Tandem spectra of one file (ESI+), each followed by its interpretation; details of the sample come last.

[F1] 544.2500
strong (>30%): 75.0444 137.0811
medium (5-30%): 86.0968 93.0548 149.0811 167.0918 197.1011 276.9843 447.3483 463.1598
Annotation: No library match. Formula: undetermined. By mass alone: 167.0918 C6H15O5+, 149.0811 C6H13O4+, 137.0811 C5H13O4+, 93.0548 C3H9O3+, 75.0444 C3H7O2+. It comes off at 301 s.

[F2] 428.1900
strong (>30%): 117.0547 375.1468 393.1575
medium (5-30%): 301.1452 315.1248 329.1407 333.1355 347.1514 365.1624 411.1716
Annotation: Ion formula probably C20H30NO9+. This scan alone may not settle the call. It comes off at 301 s.

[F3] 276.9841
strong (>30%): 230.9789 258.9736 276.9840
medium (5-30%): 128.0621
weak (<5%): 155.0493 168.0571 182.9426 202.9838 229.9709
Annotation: Likely inorganic or metal-containing ion. It comes off at 301 s.

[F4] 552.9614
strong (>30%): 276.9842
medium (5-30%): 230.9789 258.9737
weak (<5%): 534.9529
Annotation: Likely inorganic or metal-containing ion. It comes off at 302 s.

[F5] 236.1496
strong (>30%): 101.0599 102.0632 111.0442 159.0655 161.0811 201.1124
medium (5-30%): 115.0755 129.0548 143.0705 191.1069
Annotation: Ion formula probably C10H22NO5+. It comes off at 303 s.

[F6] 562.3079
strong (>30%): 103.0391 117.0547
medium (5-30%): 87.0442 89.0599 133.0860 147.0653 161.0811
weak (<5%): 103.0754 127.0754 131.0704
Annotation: [M+NH4]+ of C23H44O14; best candidate, uncertain: COC(=O)COCCOCCOCCOCCOCCOCCOCCOCCOCCOCC(=O)O. It comes off at 304 s.
Structure candidates for C23H44O14 [M+NH4]+, most likely first: COC(=O)COCCOCCOCCOCCOCCOCCOCCOCCOCCOCC(=O)O 63% | something else 37%

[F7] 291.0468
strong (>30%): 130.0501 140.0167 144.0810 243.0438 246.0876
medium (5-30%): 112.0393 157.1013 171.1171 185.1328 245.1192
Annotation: Ion formula probably C10H15N2O4S2+. This scan alone may not settle the call. It comes off at 305 s.

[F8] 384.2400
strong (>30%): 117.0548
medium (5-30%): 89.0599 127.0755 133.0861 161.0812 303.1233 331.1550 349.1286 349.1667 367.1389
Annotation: Ion formula probably C20H34NO6+. This spectrum alone may not be enough to confirm it. It comes off at 305 s.

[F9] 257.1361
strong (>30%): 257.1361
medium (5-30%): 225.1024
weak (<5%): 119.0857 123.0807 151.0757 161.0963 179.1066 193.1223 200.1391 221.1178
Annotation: Ion formula probably C11H22NaO5+. This ion alone may not settle the call. It comes off at 306 s.

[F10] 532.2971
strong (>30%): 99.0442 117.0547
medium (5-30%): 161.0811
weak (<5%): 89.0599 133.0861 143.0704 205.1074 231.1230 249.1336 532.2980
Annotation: [M+NH4]+ of C22H42O13; a weak lead is O=C(O)CCOCCOCCOCCOCCOCCOCCOCCOCCOCCC(=O)O or something close to it. It comes off at 306 s.
Structure candidates for C22H42O13 [M+NH4]+, most likely first: O=C(O)CCOCCOCCOCCOCCOCCOCCOCCOCCOCCC(=O)O 38% | O=C(CCOCCC(=O)OCCOCCOCCOCCO)OCCOCCOCCOCCO (in silico) 5% | something else 57%

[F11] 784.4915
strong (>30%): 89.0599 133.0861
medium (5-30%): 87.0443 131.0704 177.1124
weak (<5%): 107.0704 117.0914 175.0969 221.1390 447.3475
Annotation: Likely HO-PEG17-OH, OCCOCCOCCOCCOCCOCCOCCOCCOCCOCCOCCOCCOCCOCCOCCOCCOCCO (C34H70O18, [M+NH4]+). It comes off at 306 s.
Structure candidates for C34H70O18 [M+NH4]+, most likely first: HO-PEG17-OH, OCCOCCOCCOCCOCCOCCOCCOCCOCCOCCOCCOCCOCCOCCOCCOCCOCCO 87% | something else 13%

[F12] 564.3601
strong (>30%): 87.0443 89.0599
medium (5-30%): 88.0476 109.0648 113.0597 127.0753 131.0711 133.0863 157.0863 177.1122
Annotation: Likely dodecaethylene glycol, OCCOCCOCCOCCOCCOCCOCCOCCOCCOCCOCCOCCO (C24H50O13, [M+NH4]+). Class: Organooxygen compounds. It comes off at 307 s.
Structure candidates for C24H50O13 [M+NH4]+, most likely first: dodecaethylene glycol, OCCOCCOCCOCCOCCOCCOCCOCCOCCOCCOCCOCCO 82% | something else 18%

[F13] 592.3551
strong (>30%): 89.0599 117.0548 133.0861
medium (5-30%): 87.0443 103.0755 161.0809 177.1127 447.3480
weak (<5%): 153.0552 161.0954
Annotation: Likely COC(=O)COCCOCCOCCOCCOCCOCCOCCOCCOCCOCCOCCO (C25H50O14, [M+NH4]+). It comes off at 308 s.
Structure candidates for C25H50O14 [M+NH4]+, most likely first: COC(=O)COCCOCCOCCOCCOCCOCCOCCOCCOCCOCCOCCO 72% | something else 28%

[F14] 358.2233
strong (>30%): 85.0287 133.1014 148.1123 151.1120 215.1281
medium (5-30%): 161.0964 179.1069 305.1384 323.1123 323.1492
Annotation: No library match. Candidate ion formulas, none certain: C18H32NO6+, score 0.60. By mass alone: 151.1120 C10H15O+, 148.1123 C10H14N+, 133.1014 C10H13+, 85.0287 C4H5O2+. It comes off at 308 s.

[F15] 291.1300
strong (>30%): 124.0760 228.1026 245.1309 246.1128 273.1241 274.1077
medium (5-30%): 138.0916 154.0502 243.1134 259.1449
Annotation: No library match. Formula: undetermined. By mass alone: 154.0502 C7H8NO3+, 138.0916 C8H12NO+, 124.0760 C7H10NO+. It comes off at 309 s.

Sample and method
Source given for the study: environmental samples
Instrument: Q Exactive
Sample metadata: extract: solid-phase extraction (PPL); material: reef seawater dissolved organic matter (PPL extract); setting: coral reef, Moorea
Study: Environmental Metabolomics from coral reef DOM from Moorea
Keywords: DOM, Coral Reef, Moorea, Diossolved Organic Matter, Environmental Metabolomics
